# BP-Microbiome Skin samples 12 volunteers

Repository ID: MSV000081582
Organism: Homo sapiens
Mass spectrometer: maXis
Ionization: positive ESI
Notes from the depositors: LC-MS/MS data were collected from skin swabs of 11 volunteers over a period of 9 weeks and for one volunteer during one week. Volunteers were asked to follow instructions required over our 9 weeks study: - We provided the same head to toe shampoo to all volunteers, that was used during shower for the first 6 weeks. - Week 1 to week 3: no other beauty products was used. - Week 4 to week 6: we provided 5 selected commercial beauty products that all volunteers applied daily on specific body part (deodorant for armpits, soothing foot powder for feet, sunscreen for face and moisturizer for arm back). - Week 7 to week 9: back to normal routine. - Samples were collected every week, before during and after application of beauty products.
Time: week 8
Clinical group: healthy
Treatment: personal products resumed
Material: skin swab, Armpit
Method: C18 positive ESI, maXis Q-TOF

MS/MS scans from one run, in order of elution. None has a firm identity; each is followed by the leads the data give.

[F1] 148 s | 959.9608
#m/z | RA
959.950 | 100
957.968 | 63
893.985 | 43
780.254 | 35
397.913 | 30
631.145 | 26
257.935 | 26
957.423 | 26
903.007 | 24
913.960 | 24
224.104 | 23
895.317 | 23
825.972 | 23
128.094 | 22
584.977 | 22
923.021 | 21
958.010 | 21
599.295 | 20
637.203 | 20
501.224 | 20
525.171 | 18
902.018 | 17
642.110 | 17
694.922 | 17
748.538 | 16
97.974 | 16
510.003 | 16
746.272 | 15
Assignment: Mass differences fit CH2O2 to 913.960. Formula: undetermined. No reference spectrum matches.

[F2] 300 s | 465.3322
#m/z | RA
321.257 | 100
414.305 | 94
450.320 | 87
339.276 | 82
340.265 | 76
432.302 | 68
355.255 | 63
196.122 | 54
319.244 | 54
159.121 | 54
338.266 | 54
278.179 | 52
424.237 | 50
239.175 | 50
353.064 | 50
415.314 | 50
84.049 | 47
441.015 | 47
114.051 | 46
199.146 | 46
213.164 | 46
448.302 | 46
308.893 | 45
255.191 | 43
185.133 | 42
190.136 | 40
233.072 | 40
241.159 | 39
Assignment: Main product ions: 340.265 C23H34NO+, 338.266 C20H36NO3+, 321.257 C24H33+, 319.244 C24H31+. Best ion formula, uncertain: C26H45N2O5+. (p = 0.51)

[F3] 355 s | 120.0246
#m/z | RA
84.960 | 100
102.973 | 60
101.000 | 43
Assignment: Reads as inorganic or metal-containing ion. (p = 0.80)

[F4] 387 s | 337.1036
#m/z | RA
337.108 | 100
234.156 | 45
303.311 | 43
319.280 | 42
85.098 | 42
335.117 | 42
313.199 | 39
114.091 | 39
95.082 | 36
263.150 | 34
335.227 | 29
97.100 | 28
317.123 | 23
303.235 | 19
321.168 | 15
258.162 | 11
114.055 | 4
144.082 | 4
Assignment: By mass alone: 114.055 C5H8NO2+, 97.100 C7H13+. Formula: undetermined. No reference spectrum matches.

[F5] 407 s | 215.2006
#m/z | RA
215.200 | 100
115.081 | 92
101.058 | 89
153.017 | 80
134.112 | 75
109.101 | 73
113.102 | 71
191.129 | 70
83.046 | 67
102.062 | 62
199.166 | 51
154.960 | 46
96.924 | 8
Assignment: Best ion formula, uncertain: C13H27O2+. A better scan would help confirm this. Some main peaks are unassigned, so the spectrum may be mixed.
